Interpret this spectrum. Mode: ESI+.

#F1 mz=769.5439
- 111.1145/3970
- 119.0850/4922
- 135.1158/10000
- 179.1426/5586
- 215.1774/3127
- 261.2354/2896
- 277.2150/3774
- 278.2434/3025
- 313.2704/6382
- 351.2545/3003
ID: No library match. Formula: undetermined. Low-mass fragments fit 135.1158 C10H15+, 119.0850 C9H11+. RT = 1027 s

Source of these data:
Organism: Oldenlandia diffusa
Instrument: 6545 Q-TOF LC/MS
Preparation in this study: 50% ethanol extract; LC-Q-TOF (Agilent 6545), positive ion mode, data-dependent acquisition.
Study design: Herbal medicine extract of Oldenlandia diffusa (BHSSC) was prepared with 50% ethanol and profiled by LC-Q-TOF in positive ion mode. Five replicate data-dependent acquisition runs are provided with no comparison groups.
Sample metadata: extract: 50% ethanol; material: herbal medicine (traditional Chinese medicine) extract
Dataset: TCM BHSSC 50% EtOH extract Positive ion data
